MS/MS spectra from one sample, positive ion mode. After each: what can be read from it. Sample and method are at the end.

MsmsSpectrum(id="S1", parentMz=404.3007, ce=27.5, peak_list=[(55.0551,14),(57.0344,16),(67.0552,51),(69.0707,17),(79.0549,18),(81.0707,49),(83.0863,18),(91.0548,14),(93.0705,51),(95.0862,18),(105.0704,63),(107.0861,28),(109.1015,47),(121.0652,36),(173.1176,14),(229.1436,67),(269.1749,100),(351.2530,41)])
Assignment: Ion C21H42NO6+, likely [M+NH4]+ of C21H38O6; structure open. (p = 0.89).
Fragment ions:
- 351.2530 C21H35O4+ loss of 2 H2O + NH3
- 229.1436 C12H21O4+
- 173.1176 C9H17O3+
- 121.0652 C8H9O+
- 109.1015 C8H13+
- 107.0861 C8H11+
- 105.0704 C8H9+
- 95.0862 C7H11+
- 93.0705 C7H9+
- 91.0548 C7H7+
- 83.0863 C6H11+
- 81.0707 C6H9+
- 79.0549 C6H7+
- 69.0707 C5H9+
- 67.0552 C5H7+
- 57.0344 C3H5O+
- 55.0551 C4H7+

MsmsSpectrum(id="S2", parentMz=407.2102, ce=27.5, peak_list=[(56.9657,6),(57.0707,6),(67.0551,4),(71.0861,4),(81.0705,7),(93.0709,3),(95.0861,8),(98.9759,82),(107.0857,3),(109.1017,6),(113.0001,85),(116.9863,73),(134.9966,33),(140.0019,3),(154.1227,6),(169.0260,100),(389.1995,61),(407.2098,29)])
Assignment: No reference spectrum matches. No confident formula. Mass differences fit H2O to 389.1995. Low-mass fragments fit 154.1227 C9H16NO+, 109.1017 C8H13+, 95.0861 C7H11+, 81.0705 C6H9+.

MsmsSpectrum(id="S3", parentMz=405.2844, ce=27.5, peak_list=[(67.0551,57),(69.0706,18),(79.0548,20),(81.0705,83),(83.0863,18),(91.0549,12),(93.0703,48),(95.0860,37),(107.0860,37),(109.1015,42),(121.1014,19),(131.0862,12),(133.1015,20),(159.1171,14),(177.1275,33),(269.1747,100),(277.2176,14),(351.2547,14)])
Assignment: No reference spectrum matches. No confident formula. Low-mass fragments fit 159.1171 C12H15+, 133.1015 C10H13+, 131.0862 C10H11+, 121.1014 C9H13+, 109.1015 C8H13+, 107.0860 C8H11+, 95.0860 C7H11+, 93.0703 C7H9+, 91.0549 C7H7+, 81.0705 C6H9+, 79.0548 C6H7+, 69.0706 C5H9+.

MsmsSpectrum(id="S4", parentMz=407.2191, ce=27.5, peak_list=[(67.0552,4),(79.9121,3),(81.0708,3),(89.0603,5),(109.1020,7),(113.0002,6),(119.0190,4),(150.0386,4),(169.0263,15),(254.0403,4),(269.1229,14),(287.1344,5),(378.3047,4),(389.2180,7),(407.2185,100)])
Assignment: Ion formula probably C24H32NaO4+.

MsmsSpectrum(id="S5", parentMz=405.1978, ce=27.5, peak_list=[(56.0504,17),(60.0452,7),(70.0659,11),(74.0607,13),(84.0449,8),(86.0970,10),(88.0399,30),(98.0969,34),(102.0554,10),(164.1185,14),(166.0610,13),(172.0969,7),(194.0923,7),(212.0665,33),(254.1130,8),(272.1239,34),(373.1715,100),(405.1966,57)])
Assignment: Ion C16H29N4O8+, likely [M+H]+ of C16H28N4O8; structure open. Class: Carboxylic acids and derivatives. (p = 0.90).
Ranked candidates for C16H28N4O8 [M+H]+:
- DOTA, O=C(O)CN1CCN(CC(=O)O)CCN(CC(=O)O)CCN(CC(=O)O)CC1 0.46
- other 0.54
Fragment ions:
- 405.1966 precursor
- 373.1715 C15H25N4O7+ loss of CH4O
- 272.1239 C11H18N3O5+
- 212.0665 C8H10N3O4+
- 194.0923 C9H12N3O2+
- 172.0969 C8H14NO3+
- 166.0610 C7H8N3O2+
- 164.1185 C9H14N3+
- 102.0554 C4H8NO2+
- 98.0969 C6H12N+
- 88.0399 C3H6NO2+
- 86.0970 C5H12N+
- 84.0449 C4H6NO+
- 74.0607 C3H8NO+
- 70.0659 C4H8N+
- 60.0452 C2H6NO+
- 56.0504 C3H6N+

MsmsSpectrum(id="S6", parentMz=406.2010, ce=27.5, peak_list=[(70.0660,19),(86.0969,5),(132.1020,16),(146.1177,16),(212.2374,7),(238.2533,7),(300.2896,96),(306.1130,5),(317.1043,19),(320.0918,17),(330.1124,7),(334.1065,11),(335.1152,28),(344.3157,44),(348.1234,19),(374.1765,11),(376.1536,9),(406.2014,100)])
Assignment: Composition C25H28NO4+; not identified further.

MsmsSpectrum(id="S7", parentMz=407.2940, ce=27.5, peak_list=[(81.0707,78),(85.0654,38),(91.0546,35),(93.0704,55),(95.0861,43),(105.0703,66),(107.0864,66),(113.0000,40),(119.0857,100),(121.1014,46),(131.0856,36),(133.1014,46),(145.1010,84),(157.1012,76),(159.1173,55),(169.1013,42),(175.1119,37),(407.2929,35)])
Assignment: Ion formula probably C28H39O2+. (p = 0.77).
Fragment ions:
- 407.2929 precursor
- 175.1119 C12H15O+
- 169.1013 C13H13+
- 159.1173 C12H15+
- 157.1012 C12H13+
- 145.1010 C11H13+
- 133.1014 C10H13+
- 131.0856 C10H11+
- 121.1014 C9H13+
- 119.0857 C9H11+
- 107.0864 C8H11+
- 105.0703 C8H9+
- 95.0861 C7H11+
- 93.0704 C7H9+
- 91.0546 C7H7+
- 85.0654 C5H9O+
- 81.0707 C6H9+

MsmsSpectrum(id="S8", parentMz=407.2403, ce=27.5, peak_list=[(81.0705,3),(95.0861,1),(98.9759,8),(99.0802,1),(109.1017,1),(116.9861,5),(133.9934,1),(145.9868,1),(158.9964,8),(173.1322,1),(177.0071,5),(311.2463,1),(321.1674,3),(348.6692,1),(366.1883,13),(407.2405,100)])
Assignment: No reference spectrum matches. No confident formula. Low-mass fragments fit 173.1322 C13H17+, 109.1017 C8H13+, 95.0861 C7H11+, 81.0705 C6H9+.

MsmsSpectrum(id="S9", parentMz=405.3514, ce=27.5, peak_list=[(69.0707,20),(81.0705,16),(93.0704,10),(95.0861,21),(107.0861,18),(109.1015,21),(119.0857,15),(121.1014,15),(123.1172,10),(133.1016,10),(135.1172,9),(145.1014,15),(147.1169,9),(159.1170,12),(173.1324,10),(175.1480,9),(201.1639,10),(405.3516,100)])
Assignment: Ion formula probably C30H45+. (p = 0.69).
Fragment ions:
- 405.3516 precursor
- 201.1639 C15H21+
- 175.1480 C13H19+
- 173.1324 C13H17+
- 159.1170 C12H15+
- 147.1169 C11H15+
- 145.1014 C11H13+
- 135.1172 C10H15+
- 133.1016 C10H13+
- 123.1172 C9H15+
- 121.1014 C9H13+
- 119.0857 C9H11+
- 109.1015 C8H13+
- 107.0861 C8H11+
- 95.0861 C7H11+
- 93.0704 C7H9+
- 81.0705 C6H9+
- 69.0707 C5H9+

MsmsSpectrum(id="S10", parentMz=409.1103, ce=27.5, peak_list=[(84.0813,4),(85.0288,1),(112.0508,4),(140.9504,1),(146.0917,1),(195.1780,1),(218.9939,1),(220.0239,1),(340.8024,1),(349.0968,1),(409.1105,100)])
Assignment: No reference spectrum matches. No confident formula. Low-mass fragments fit 112.0508 C4H6N3O+, 85.0288 C4H5O2+, 84.0813 C5H10N+. Often a marker: 84.0813 (lysine or pipecolate immonium); isomers are possible.

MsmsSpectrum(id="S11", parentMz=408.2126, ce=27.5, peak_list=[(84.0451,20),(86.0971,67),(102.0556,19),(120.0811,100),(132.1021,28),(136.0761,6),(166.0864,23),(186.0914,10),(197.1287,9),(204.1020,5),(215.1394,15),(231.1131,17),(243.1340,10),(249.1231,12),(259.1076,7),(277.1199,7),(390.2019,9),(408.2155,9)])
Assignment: Tentatively Glu-Ile-Phe, CCC(C)C(NC(=O)C(N)CCC(=O)O)C(=O)NC(Cc1ccccc1)C(=O)O or a related isomer (C20H29N3O6, [M+H]+). Class: Polypeptides. (p = 0.52).
Ranked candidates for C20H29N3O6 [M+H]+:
- Glu-Phe-Ile, CCC(C)C(NC(=O)C(Cc1ccccc1)NC(=O)C(N)CCC(=O)O)C(=O)O 0.10
- Glu-Ile-Phe, CCC(C)C(NC(=O)C(N)CCC(=O)O)C(=O)NC(Cc1ccccc1)C(=O)O 0.07
- other 0.83
Fragment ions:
- 408.2155 precursor
- 390.2019 C20H28N3O5+ loss of H2O
- 259.1076 C14H15N2O3+
- 249.1231 C13H17N2O3+
- 243.1340 C11H19N2O4+
- 231.1131 C13H15N2O2+
- 215.1394 C10H19N2O3+
- 204.1020 C12H14NO2+
- 197.1287 C10H17N2O2+
- 186.0914 C12H12NO+
- 166.0864 C9H12NO2+
- 136.0761 C8H10NO+
- 132.1021 C6H14NO2+
- 120.0811 C8H10N+
- 102.0556 C4H8NO2+
- 86.0971 C5H12N+
- 84.0451 C4H6NO+

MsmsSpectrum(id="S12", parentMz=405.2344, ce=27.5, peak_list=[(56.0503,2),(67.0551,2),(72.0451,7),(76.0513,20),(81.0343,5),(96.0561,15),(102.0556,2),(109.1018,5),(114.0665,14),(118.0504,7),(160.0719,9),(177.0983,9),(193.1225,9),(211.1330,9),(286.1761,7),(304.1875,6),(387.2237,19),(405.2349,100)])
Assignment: Ion C17H33N4O7+, likely [M+H]+ of C17H32N4O7; structure open. Class: Carboxylic acids and derivatives. (p = 0.87).
Ranked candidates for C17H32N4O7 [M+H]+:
- calteridol, CC(O)CN1CCN(CC(=O)O)CCN(CC(=O)O)CCN(CC(=O)O)CC1 0.49
- other 0.51
Fragment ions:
- 405.2349 precursor
- 387.2237 C17H31N4O6+ loss of H2O
- 304.1875 C13H26N3O5+
- 286.1761 C13H24N3O4+
- 211.1330 C12H19O3+
- 193.1225 C12H17O2+
- 177.0983 C5H13N4O3+
- 160.0719 C5H10N3O3+
- 118.0504 C4H8NO3+
- 114.0665 C4H8N3O+
- 109.1018 C8H13+
- 102.0556 C4H8NO2+
- 96.0561 C4H6N3+
- 81.0343 C5H5O+
- 72.0451 C3H6NO+
- 67.0551 C5H7+
- 56.0503 C3H6N+

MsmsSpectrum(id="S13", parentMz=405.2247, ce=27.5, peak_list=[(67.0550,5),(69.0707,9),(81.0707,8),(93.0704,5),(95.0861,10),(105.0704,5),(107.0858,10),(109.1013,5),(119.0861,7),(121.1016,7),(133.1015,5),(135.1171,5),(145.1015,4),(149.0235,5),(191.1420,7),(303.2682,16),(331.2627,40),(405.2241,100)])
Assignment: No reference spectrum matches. No confident formula. Low-mass fragments fit 145.1015 C11H13+, 135.1171 C10H15+, 133.1015 C10H13+, 121.1016 C9H13+, 119.0861 C9H11+, 109.1013 C8H13+, 107.0858 C8H11+, 105.0704 C8H9+, 95.0861 C7H11+, 93.0704 C7H9+.

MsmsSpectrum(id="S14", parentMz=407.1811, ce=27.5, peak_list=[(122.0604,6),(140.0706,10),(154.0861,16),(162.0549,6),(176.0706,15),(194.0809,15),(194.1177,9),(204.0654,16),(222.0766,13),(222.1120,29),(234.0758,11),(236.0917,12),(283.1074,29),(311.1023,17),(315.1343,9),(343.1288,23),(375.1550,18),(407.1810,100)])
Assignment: Ion formula probably C20H27N2O7+. (p = 0.52).
Fragment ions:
- 407.1810 precursor
- 375.1550 C19H23N2O6+ loss of CH4O
- 343.1288 C18H19N2O5+ loss of C2H8O2
- 315.1343 C17H19N2O4+ loss of C3H8O3
- 311.1023 C17H15N2O4+ loss of C3H12O3
- 236.0917 C12H14NO4+
- 234.0758 C12H12NO4+
- 222.1120 C12H16NO3+
- 222.0766 C11H12NO4+
- 204.0654 C11H10NO3+
- 194.1177 C11H16NO2+
- 194.0809 C10H12NO3+
- 176.0706 C10H10NO2+
- 162.0549 C9H8NO2+
- 154.0861 C8H12NO2+
- 140.0706 C7H10NO2+
- 122.0604 C7H8NO+

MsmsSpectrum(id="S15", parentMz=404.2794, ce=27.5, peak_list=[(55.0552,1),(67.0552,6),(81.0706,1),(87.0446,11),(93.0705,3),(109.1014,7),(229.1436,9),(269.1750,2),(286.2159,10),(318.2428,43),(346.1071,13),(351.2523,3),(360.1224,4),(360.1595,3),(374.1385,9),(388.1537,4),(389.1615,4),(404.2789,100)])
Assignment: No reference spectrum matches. No confident formula. Low-mass fragments fit 109.1014 C8H13+, 93.0705 C7H9+, 87.0446 C4H7O2+.

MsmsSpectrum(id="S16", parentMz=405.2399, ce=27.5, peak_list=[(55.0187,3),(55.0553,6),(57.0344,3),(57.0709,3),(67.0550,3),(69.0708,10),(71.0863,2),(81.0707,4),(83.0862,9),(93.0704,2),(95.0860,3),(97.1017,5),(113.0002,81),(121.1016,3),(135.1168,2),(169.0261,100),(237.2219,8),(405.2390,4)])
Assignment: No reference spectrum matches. Ranked ion formulas (unconfirmed): C20H38O6P+ 0.62; C25H34NaO3+ 0.10. If right, neutral C20H37O6P, [M+H]+. Under C20H38O6P+: fragment formulas: 237.2219 C16H29O+, 169.0261 C4H10O5P+, 113.0002 CH6O4P+, 97.1017 C7H13+, 83.0862 C6H11+, 81.0707 C6H9+, 69.0708 C5H9+, 55.0553 C4H7+.

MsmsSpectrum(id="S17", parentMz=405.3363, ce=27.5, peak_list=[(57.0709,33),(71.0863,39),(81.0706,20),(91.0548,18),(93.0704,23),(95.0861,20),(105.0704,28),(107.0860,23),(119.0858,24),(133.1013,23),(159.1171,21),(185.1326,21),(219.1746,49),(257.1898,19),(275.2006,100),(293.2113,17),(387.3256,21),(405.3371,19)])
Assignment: Ion formula probably C26H45O3+. (p = 0.63).
Fragment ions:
- 405.3371 precursor
- 387.3256 C26H43O2+ loss of H2O
- 293.2113 C18H29O3+
- 275.2006 C18H27O2+
- 219.1746 C15H23O+
- 185.1326 C14H17+
- 159.1171 C12H15+
- 133.1013 C10H13+
- 119.0858 C9H11+
- 107.0860 C8H11+
- 105.0704 C8H9+
- 95.0861 C7H11+
- 93.0704 C7H9+
- 91.0548 C7H7+
- 81.0706 C6H9+
- 71.0863 C5H11+
- 57.0709 C4H9+

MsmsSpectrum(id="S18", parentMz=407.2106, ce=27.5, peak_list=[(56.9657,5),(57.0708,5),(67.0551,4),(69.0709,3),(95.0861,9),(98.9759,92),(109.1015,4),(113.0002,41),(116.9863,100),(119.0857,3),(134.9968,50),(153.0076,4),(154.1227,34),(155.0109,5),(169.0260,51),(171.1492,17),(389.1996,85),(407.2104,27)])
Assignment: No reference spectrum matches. No confident formula. Mass differences fit H2O to 389.1996. Low-mass fragments fit 171.1492 C9H19N2O+, 154.1227 C9H16NO+, 95.0861 C7H11+.

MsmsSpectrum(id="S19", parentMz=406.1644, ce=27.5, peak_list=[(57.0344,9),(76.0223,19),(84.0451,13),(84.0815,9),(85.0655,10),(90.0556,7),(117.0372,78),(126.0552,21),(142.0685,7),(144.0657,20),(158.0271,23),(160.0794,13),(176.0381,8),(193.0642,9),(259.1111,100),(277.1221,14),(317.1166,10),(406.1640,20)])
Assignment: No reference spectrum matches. Ranked ion formulas (unconfirmed): C16H28N3O7S+ 0.46. Mass differences fit C5H7NO3 to 277.1221. Low-mass fragments fit 144.0657 C6H10NO3+, 126.0552 C6H8NO2+, 90.0556 C3H8NO2+, 85.0655 C5H9O+, 84.0815 C5H10N+, 84.0451 C4H6NO+.

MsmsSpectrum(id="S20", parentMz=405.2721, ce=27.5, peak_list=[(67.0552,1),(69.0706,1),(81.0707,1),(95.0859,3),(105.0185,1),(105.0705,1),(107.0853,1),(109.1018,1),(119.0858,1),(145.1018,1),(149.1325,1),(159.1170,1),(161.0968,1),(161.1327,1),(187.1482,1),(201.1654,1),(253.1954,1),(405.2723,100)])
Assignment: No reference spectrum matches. No confident formula. Low-mass fragments fit 161.1327 C12H17+, 159.1170 C12H15+, 149.1325 C11H17+, 145.1018 C11H13+, 119.0858 C9H11+, 109.1018 C8H13+, 107.0853 C8H11+, 105.0705 C8H9+, 105.0185 C3H5O4+, 95.0859 C7H11+.

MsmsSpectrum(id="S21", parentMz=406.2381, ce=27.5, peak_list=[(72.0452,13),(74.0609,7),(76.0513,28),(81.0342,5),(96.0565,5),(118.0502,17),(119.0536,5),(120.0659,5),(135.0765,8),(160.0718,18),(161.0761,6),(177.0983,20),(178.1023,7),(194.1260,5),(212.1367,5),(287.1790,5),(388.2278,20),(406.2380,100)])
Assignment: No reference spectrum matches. No confident formula. Mass differences fit H2O to 388.2278. Low-mass fragments fit 120.0659 C4H10NO3+, 118.0502 C4H8NO3+, 81.0342 C5H5O+.

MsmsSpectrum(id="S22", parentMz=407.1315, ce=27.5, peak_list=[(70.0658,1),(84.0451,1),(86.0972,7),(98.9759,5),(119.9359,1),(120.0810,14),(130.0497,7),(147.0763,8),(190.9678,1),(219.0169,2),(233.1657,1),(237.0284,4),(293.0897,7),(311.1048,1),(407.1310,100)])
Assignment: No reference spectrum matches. No confident formula. Low-mass fragments fit 147.0763 C5H11N2O3+, 130.0497 C5H8NO3+, 120.0810 C8H10N+, 84.0451 C4H6NO+, 70.0658 C4H8N+. Often a marker: 120.0810 (phenylalanine immonium); isomers are possible.

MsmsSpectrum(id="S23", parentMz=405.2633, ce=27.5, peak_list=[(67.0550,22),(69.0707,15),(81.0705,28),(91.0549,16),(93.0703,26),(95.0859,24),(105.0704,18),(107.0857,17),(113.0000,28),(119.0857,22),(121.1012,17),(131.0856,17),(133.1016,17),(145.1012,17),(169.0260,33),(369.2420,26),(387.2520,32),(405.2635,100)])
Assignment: Composition C24H37O5+; not identified further. (p = 0.97).
Fragment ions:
- 405.2635 precursor
- 369.2420 C24H33O3+ loss of 2 H2O
- 145.1012 C11H13+
- 133.1016 C10H13+
- 131.0856 C10H11+
- 121.1012 C9H13+
- 119.0857 C9H11+
- 107.0857 C8H11+
- 105.0704 C8H9+
- 95.0859 C7H11+
- 93.0703 C7H9+
- 91.0549 C7H7+
- 81.0705 C6H9+
- 69.0707 C5H9+
- 67.0550 C5H7+

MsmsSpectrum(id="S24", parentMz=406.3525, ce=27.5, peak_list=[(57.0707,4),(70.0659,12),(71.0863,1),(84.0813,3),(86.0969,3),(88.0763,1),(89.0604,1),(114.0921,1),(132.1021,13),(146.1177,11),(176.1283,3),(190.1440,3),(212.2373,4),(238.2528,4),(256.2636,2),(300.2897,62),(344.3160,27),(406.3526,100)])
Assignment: Tentatively CCCCCCCCCCCCN(CCOCCO)CCOCCOCCO or a related isomer (C22H47NO5, [M+H]+). (p = 0.65).
Ranked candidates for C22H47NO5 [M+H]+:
- CCCCCCCCCCCCN(CCOCCO)CCOCCOCCO 0.65
- other 0.35
Fragment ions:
- 406.3526 precursor
- 344.3160 C20H42NO3+ loss of C2H6O2
- 300.2897 C18H38NO2+
- 212.2373 C14H30N+
- 190.1440 C9H20NO3+
- 176.1283 C8H18NO3+
- 146.1177 C7H16NO2+
- 132.1021 C6H14NO2+
- 86.0969 C5H12N+
- 84.0813 C5H10N+
- 70.0659 C4H8N+
- 57.0707 C4H9+

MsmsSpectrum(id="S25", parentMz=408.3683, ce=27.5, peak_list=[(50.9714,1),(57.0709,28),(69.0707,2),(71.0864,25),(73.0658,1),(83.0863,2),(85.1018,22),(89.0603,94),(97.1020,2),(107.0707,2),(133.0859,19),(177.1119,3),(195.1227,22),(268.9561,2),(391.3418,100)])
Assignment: Tentatively 2-[2-[2-(2-tetradecoxyethoxy)ethoxy]ethoxy]ethanol, CCCCCCCCCCCCCCOCCOCCOCCOCCO or a related isomer (C22H46O5, [M+NH4]+). Class: Organooxygen compounds. (p = 0.68).
Ranked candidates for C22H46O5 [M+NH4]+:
- 2-[2-[2-(2-tetradecoxyethoxy)ethoxy]ethoxy]ethanol, CCCCCCCCCCCCCCOCCOCCOCCOCCO 0.68
- other 0.32
Fragment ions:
- 391.3418 C22H47O5+ loss of NH3
- 195.1227 C8H19O5+
- 85.1018 C6H13+
- 71.0864 C5H11+
- 57.0709 C4H9+

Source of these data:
Species named by the depositors: Astragalus membranaceus
MS platform: Q Exactive
Study: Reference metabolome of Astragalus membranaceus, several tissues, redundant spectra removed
